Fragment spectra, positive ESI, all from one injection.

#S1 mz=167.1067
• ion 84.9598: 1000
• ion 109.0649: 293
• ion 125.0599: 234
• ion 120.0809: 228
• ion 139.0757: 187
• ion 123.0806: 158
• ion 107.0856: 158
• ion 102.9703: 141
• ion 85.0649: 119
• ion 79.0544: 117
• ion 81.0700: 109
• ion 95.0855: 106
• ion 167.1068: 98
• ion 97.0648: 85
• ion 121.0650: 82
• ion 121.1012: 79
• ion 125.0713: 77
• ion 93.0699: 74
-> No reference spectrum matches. Formula: undetermined. Losses from the precursor: C2H4 to 139.0757, C3H6 to 125.0599, C2H4O2 to 107.0856. Fragments with one fitting formula: 139.0757 C8H11O2+, 125.0713 C6H9N2O+, 125.0599 C7H9O2+, 123.0806 C8H11O+, 121.1012 C9H13+, 121.0650 C8H9O+, 120.0809 C8H10N+, 109.0649 C7H9O+, 107.0856 C8H11+, 97.0648 C6H9O+, 95.0855 C7H11+, 93.0699 C7H9+, 85.0649 C5H9O+, 81.0700 C6H9+, 79.0544 C6H7+. Commonly read as 120.0809 (phenylalanine immonium), though other structures fit. Retention time: 1.0 min.

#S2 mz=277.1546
• ion 277.1546: 1000 "C15H21N2O3+ precursor"
• ion 114.0552: 366 "C5H8NO2+"
• ion 70.0654: 328 "C4H8N+"
• ion 80.0496: 234 "C5H6N+"
• ion 116.0708: 225 "C5H10NO2+"
• ion 81.0336: 206 "C5H5O+"
• ion 84.0809: 89 "C5H10N+"
• ion 83.0493: 70 "C5H7O+"
• ion 261.1094: 61
• ion 130.0864: 54 "C6H12NO2+"
• ion 260.0916: 51
• ion 152.1070: 50 "C9H14NO+"
• ion 260.0527: 41
• ion 183.1132: 37 "C9H15N2O2+ loss of C6H6O"
• ion 260.1282: 37 "C15H18NO3+ loss of NH3"
• ion 188.0709: 35 "C11H10NO2+ loss of C4H11NO"
• ion 261.1231: 34 "C14H17N2O3+ loss of CH4"
• ion 232.0967: 34 "C13H14NO3+ loss of C2H7N"
-> [M]+ of C15H21N2O3; best candidate, uncertain: O=C(O)C1CCCN1C(=O)CCCC[n+]1ccccc1. Class: Carboxylic acids and derivatives. A better scan would help confirm this. Retention time: 1.0 min.
Ranked candidates for C15H21N2O3 [M]+: O=C(O)C1CCCN1C(=O)CCCC[n+]1ccccc1 64%; other 36%

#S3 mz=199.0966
• ion 154.0864: 1000
• ion 140.0472: 708 "C7H8O3+•"
• ion 155.0704: 505 "C8H11O3+ loss of C2H4O"
• ion 95.0492: 364 "C6H7O+"
• ion 128.9510: 280
• ion 153.0911: 193 "C9H13O2+ loss of CH2O2"
• ion 199.0973: 188 "C10H15O4+ precursor"
• ion 126.0916: 188
• ion 181.0859: 162 "C10H13O3+ loss of H2O"
• ion 109.0649: 161 "C7H9O+ loss of C3H6O3"
• ion 135.0806: 148 "C9H11O+ loss of CH2O2 + H2O"
• ion 137.0601: 137 "C8H9O2+ loss of C2H6O2"
• ion 182.0818: 132
• ion 139.0759: 129 "C8H11O2+ loss of C2H4O2"
• ion 158.9613: 126
• ion 85.0286: 121 "C4H5O2+"
• ion 123.0442: 120 "C7H7O2+ loss of C3H8O2"
• ion 111.0805: 113 "C7H11O+ loss of C3H4O3"
-> Likely formula C10H14O4 ([M+H]+, ion C10H15O4+). Retention time: 1.0 min.

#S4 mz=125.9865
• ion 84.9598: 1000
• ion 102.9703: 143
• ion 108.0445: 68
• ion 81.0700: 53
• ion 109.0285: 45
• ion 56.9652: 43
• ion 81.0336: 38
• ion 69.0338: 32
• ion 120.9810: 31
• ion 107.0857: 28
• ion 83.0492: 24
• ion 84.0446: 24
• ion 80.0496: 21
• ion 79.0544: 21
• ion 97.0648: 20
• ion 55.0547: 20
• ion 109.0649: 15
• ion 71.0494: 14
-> Reads as calcium adduct ion (CaC3H4NO2+). Retention time: 1.1 min.

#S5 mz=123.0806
• ion 123.0806: 1000 "C8H11O+ precursor"
• ion 95.0856: 300 "C7H11+ loss of CO"
• ion 79.0544: 234 "C6H7+ loss of C2H4O"
• ion 79.0180: 168 "C5H3O+ loss of C3H8"
• ion 67.0546: 164 "C5H7+ loss of C3H4O"
• ion 81.0700: 161 "C6H9+ loss of C2H2O"
• ion 95.0492: 131 "C6H7O+ loss of C2H4"
• ion 96.0445: 117
• ion 97.0649: 115 "C6H9O+ loss of C2H2"
• ion 69.0338: 101 "C4H5O+ loss of C4H6"
• ion 105.0700: 75 "C8H9+ loss of H2O"
• ion 100.0244: 70
• ion 88.0232: 61
• ion 70.0129: 60
• ion 97.0077: 48
• ion 55.0548: 46 "C4H7+ loss of C4H4O"
• ion 55.0183: 45 "C3H3O+ loss of C5H8"
• ion 93.0698: 43 "C7H9+ loss of CH2O"
-> Likely formula C8H10O ([M+H]+, ion C8H11O+). Retention time: 1.1 min.
Ranked candidates for C8H10O [M+H]+: 1-Phenylethanol, CC(O)c1ccccc1 12%; 2-Phenylethanol, OCCc1ccccc1 5%; 2-Methylbenzyl alcohol, Cc1ccccc1CO 5%; other 78%

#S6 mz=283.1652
• ion 283.1652: 1000 "C14H23N2O4+ precursor"
• ion 183.1132: 168 "C9H15N2O2+"
• ion 83.0605: 125 "C4H7N2+"
• ion 101.0598: 70 "C5H9O2+"
• ion 55.0547: 44 "C4H7+"
• ion 103.0390: 29 "C4H7O3+"
• ion 141.0661: 24 "C6H9N2O2+"
• ion 184.1166: 24
• ion 140.0710: 21 "C7H10NO2+"
• ion 83.0492: 17 "C5H7O+"
• ion 142.0500: 16 "C6H8NO3+"
• ion 87.0441: 12 "C4H7O2+"
• ion 103.0753: 11 "C5H11O2+"
• ion 164.0706: 11 "C9H10NO2+"
• ion 238.0714: 10
• ion 70.0654: 10 "C4H8N+"
• ion 59.0496: 10 "C3H7O+"
• ion 116.0707: 9 "C5H10NO2+"
-> Tentative composition C14H23N2O4+. Retention time: 1.2 min.

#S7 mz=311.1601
• ion 311.1596: 1000 "C15H23N2O5+ precursor"
• ion 211.1080: 608 "C10H15N2O3+"
• ion 111.0554: 378 "C5H7N2O+"
• ion 101.0598: 256 "C5H9O2+"
• ion 254.1054: 179
• ion 70.0654: 119 "C4H8N+"
• ion 293.1497: 97 "C15H21N2O4+ loss of H2O"
• ion 55.0546: 90 "C4H7+"
• ion 294.1327: 85
• ion 116.0707: 80 "C5H10NO2+"
• ion 83.0492: 71 "C5H7O+"
• ion 266.1862: 66
• ion 231.0653: 62
• ion 278.1024: 61
• ion 212.1113: 58
• ion 84.0807: 58 "C5H10N+"
• ion 112.0755: 54 "C6H10NO+"
• ion 169.1335: 53 "C9H17N2O+"
-> Tentative composition C15H23N2O5+. A better scan would help confirm this. Retention time: 1.2 min.

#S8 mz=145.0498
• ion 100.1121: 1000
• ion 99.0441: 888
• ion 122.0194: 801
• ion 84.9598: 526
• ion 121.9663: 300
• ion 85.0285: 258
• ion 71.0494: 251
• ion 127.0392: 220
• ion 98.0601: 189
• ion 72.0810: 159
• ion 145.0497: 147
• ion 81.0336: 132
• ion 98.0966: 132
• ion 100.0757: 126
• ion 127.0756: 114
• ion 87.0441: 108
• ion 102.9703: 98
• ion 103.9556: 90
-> Ion formula C6H9O4+; adduct and structure open. Some main peaks are unassigned, so the spectrum may be mixed. Retention time: 1.2 min.

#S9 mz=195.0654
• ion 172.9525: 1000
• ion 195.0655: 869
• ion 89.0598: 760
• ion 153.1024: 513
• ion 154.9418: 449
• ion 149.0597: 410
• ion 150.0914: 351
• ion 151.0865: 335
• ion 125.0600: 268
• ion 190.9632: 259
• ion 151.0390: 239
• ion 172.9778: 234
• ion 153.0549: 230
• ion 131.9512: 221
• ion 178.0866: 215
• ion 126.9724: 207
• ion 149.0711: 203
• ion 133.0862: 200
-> Likely formula C10H10O4 ([M+H]+, ion C10H11O4+). Retention time: 1.2 min.

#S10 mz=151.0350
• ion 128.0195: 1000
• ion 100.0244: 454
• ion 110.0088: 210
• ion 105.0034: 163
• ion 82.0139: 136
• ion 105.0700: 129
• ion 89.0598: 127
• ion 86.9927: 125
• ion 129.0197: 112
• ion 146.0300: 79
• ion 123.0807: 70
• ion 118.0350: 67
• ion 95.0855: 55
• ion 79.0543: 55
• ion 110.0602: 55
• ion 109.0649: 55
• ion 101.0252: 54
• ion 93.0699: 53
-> Reads as magnesium adduct ion (MgC5H7N2O2+). Retention time: 1.2 min.

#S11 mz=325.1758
• ion 325.1758: 1000 "C16H25N2O5+ precursor"
• ion 225.1234: 620 "C11H17N2O3+"
• ion 125.0712: 439 "C6H9N2O+"
• ion 101.0598: 199 "C5H9O2+"
• ion 55.0548: 116 "C4H7+"
• ion 226.1266: 96
• ion 81.0336: 74 "C5H5O+"
• ion 70.0654: 70 "C4H8N+"
• ion 120.0808: 59 "C8H10N+"
• ion 84.0809: 54 "C5H10N+"
• ion 96.0443: 50 "C5H6NO+"
• ion 116.0709: 37 "C5H10NO2+"
• ion 86.0965: 34 "C5H12N+"
• ion 183.1132: 34 "C9H15N2O2+"
• ion 83.0492: 32 "C5H7O+"
• ion 110.0714: 32
• ion 308.1127: 30
• ion 166.0861: 30 "C9H12NO2+"
-> Tentative composition C16H25N2O5+. A better scan would help confirm this. Retention time: 1.2 min.

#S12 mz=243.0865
• ion 155.0704: 1000 "C8H11O3+ loss of C3H4O3"
• ion 181.0497: 649 "C9H9O4+ loss of C2H6O2"
• ion 198.1129: 646
• ion 140.0471: 567 "C7H8O3+•"
• ion 226.1073: 527
• ion 207.0655: 304 "C11H11O4+ loss of 2 H2O"
• ion 225.0759: 265 "C11H13O5+ loss of H2O"
• ion 101.0598: 237 "C5H9O2+"
• ion 193.0500: 230 "C10H9O4+ loss of CH6O2"
• ion 184.0973: 226
• ion 199.1082: 186
• ion 179.0705: 186 "C10H11O3+ loss of CH2O2 + H2O"
• ion 123.0442: 174 "C7H7O2+"
• ion 243.0865: 167 "C11H15O6+ precursor"
• ion 138.0916: 167
• ion 165.0548: 163 "C9H9O3+ loss of C2H6O3"
• ion 109.0649: 157 "C7H9O+"
• ion 137.0601: 139 "C8H9O2+"
-> [M+H]+ of C11H14O6; a weak lead is 2,3-dihydroxy-1-(4-hydroxy-3,5-dimethoxyphenyl)propan-1-one, COc1cc(C(=O)C(O)CO)cc(OC)c1O or something close to it. Retention time: 1.2 min.
Ranked candidates for C11H14O6 [M+H]+: 2,3-dihydroxy-1-(4-hydroxy-3,5-dimethoxyphenyl)propan-1-one, COc1cc(C(=O)C(O)CO)cc(OC)c1O 42%; other 58%

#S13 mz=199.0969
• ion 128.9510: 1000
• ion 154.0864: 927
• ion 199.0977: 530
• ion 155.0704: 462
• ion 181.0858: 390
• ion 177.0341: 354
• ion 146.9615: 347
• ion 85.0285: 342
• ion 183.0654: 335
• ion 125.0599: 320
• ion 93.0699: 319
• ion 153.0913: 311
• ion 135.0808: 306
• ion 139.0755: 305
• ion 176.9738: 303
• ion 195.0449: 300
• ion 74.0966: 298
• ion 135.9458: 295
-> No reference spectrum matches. Formula: undetermined. Losses from the precursor: H2O to 181.0858, CH2O2 to 153.0913, C2H4O2 to 139.0755, CH2O2 + H2O to 135.0808. Fragments with one fitting formula: 155.0704 C8H11O3+, 154.0864 C8H12NO2+, 153.0913 C9H13O2+, 135.0808 C9H11O+, 125.0599 C7H9O2+, 93.0699 C7H9+, 85.0285 C4H5O2+. Retention time: 1.3 min.

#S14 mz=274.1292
• ion 212.1284: 1000 "C11H18NO3+ loss of CH2O3"
• ion 230.1387: 339 "C11H20NO4+ loss of CO2"
• ion 81.0338: 290 "C5H5O+"
• ion 221.0811: 287 "C12H13O4+ loss of 2 H2O + NH3"
• ion 256.1911: 280
• ion 239.0917: 270 "C12H15O5+ loss of H2O + NH3"
• ion 84.0809: 217 "C5H10N+"
• ion 111.0441: 168 "C6H7O2+"
• ion 101.0599: 166 "C5H9O2+"
• ion 256.1183: 163 "C12H18NO5+ loss of H2O"
• ion 86.0965: 153 "C5H12N+"
• ion 179.0704: 153 "C10H11O3+ loss of C2H9NO3"
• ion 100.0758: 151 "C5H10NO+"
• ion 70.0654: 150 "C4H8N+"
• ion 238.1801: 139
• ion 193.0863: 139 "C11H13O3+ loss of CH7NO3"
• ion 142.0863: 138 "C7H12NO2+"
• ion 72.0811: 136 "C4H10N+"
-> Tentative composition C12H20NO6+. Retention time: 1.3 min.

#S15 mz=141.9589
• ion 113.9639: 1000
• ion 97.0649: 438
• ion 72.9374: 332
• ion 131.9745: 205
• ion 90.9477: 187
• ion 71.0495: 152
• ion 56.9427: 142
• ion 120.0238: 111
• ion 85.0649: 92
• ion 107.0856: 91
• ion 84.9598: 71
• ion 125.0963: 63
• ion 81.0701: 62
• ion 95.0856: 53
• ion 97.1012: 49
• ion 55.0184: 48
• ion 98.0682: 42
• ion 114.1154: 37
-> Reads as iron adduct ion (FeC3H4NO2+). Retention time: 1.3 min.

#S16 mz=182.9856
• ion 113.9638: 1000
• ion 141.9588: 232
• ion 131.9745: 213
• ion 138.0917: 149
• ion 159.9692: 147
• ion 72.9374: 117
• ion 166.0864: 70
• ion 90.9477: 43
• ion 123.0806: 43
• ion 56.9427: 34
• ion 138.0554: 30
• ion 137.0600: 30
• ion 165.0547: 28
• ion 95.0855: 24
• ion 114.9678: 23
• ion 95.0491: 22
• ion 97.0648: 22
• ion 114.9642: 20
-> Reads as inorganic or metal-containing ion. Retention time: 1.3 min.

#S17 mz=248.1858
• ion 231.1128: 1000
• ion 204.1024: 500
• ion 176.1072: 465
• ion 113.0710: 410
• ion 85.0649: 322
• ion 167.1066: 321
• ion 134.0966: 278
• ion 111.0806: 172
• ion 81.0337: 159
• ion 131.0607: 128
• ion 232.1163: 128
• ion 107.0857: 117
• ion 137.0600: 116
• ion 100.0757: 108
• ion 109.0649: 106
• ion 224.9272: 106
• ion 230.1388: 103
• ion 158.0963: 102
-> Ion formula C12H26NO4+; adduct and structure open. A better scan would help confirm this. Some main peaks are unassigned, so the spectrum may be mixed. Retention time: 1.3 min.

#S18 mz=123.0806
• ion 123.0806: 1000 "C8H11O+ precursor"
• ion 95.0856: 312 "C7H11+ loss of CO"
• ion 67.0546: 267 "C5H7+ loss of C3H4O"
• ion 81.0701: 137 "C6H9+ loss of C2H2O"
• ion 79.0544: 124 "C6H7+ loss of C2H4O"
• ion 95.0491: 108 "C6H7O+ loss of C2H4"
• ion 79.0181: 107 "C5H3O+ loss of C3H8"
• ion 96.0444: 90
• ion 100.0244: 75
• ion 105.0699: 60 "C8H9+ loss of H2O"
• ion 112.0395: 53
• ion 55.0547: 49 "C4H7+ loss of C4H4O"
• ion 88.0232: 47
• ion 93.0699: 47 "C7H9+ loss of CH2O"
• ion 105.0336: 46
• ion 97.0077: 40
• ion 80.0496: 36
• ion 97.0649: 30 "C6H9O+ loss of C2H2"
-> Likely formula C8H10O ([M+H]+, ion C8H11O+). Retention time: 1.3 min.

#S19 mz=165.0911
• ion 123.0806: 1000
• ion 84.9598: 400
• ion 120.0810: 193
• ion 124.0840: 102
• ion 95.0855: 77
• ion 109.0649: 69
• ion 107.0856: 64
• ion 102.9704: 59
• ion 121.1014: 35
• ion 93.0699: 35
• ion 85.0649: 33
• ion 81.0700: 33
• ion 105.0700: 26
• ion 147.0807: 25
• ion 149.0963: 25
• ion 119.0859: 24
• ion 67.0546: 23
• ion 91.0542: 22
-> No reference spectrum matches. Formula: undetermined. Losses from the precursor: C2H2O to 123.0806. Fragments with one fitting formula: 123.0806 C8H11O+, 120.0810 C8H10N+, 109.0649 C7H9O+, 107.0856 C8H11+, 95.0855 C7H11+. Commonly read as 120.0810 (phenylalanine immonium), though other structures fit. Retention time: 1.3 min.

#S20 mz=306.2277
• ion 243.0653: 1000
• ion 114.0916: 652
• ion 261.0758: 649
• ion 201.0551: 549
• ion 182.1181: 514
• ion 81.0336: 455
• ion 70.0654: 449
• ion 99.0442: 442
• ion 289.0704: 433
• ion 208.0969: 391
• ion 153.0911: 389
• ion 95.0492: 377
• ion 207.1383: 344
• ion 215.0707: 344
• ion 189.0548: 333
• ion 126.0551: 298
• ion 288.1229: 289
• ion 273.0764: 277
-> Tentative composition C15H32NO5+. Another ion of the same compound would help confirm this. Retention time: 1.4 min.

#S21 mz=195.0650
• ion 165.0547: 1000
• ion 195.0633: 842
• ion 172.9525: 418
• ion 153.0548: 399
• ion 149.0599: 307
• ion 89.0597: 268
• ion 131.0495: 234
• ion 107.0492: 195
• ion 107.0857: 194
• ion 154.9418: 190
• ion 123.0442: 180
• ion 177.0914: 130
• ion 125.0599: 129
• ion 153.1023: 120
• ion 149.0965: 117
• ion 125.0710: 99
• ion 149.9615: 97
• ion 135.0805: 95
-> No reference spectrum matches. Formula: undetermined. Losses from the precursor: CH2O to 165.0547, C2H2O to 153.0548, CH2O2 to 149.0599, CH2O2 + H2O to 131.0495. Fragments with one fitting formula: 153.0548 C8H9O3+, 135.0805 C9H11O+, 125.0710 C6H9N2O+, 125.0599 C7H9O2+, 123.0442 C7H7O2+, 107.0857 C8H11+, 107.0492 C7H7O+, 89.0597 C4H9O2+. Commonly read as 89.0597 (polyethylene glycol unit), though other structures fit. Retention time: 1.4 min.

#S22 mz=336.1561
• ion 276.1342: 1000 "C14H18N3O3+ loss of C2H4O2"
• ion 258.1239: 376 "C14H16N3O2+ loss of C2H6O3"
• ion 318.1454: 257 "C16H20N3O4+ loss of H2O"
• ion 277.1376: 255
• ion 246.1236: 223 "C13H16N3O2+ loss of C3H6O3"
• ion 336.1559: 212 "C16H22N3O5+ precursor"
• ion 300.1341: 190 "C16H18N3O3+ loss of 2 H2O"
• ion 136.0759: 149 "C8H10NO+"
• ion 193.0978: 137 "C10H13N2O2+"
• ion 313.0452: 106
• ion 70.0654: 94 "C4H8N+"
• ion 84.9598: 82
• ion 101.0597: 76 "C5H9O2+"
• ion 306.1452: 75 "C15H20N3O4+ loss of CH2O"
• ion 116.0708: 64 "C5H10NO2+"
• ion 188.0711: 57 "C11H10NO2+"
• ion 259.1281: 57
• ion 112.0755: 56 "C6H10NO+"
-> Likely formula C16H21N3O5 ([M+H]+, ion C16H22N3O5+). A better scan would help confirm this. Retention time: 1.4 min.

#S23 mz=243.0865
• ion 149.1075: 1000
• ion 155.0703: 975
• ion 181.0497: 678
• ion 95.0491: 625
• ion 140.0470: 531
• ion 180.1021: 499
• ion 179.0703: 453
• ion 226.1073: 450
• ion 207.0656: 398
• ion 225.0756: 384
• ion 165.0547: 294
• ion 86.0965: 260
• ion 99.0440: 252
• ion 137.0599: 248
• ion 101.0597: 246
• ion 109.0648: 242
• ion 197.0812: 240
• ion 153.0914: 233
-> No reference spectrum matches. Formula: undetermined. Losses from the precursor: H2O to 225.0756, 2 H2O to 207.0656, CH2O2 to 197.0812, CH2O2 + H2O to 179.0703. Fragments with one fitting formula: 155.0703 C8H11O3+, 153.0914 C9H13O2+, 137.0599 C8H9O2+, 109.0648 C7H9O+, 101.0597 C5H9O2+, 99.0440 C5H7O2+, 95.0491 C6H7O+. Retention time: 1.4 min.

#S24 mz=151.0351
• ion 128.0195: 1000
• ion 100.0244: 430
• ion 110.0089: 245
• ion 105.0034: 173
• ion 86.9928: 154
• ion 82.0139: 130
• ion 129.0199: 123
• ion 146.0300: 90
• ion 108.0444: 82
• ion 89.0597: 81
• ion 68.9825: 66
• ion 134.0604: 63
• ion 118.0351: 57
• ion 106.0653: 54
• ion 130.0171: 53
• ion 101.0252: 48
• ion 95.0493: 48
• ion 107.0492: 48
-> Reads as magnesium adduct ion (MgC5H7N2O2+). Retention time: 1.4 min.

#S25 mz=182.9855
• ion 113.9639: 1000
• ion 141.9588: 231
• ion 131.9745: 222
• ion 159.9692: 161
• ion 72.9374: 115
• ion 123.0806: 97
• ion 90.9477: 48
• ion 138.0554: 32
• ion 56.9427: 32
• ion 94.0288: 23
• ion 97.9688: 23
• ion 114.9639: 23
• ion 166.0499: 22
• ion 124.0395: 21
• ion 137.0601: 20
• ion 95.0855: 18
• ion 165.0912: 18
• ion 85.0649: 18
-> Reads as inorganic or metal-containing ion. Retention time: 1.5 min.
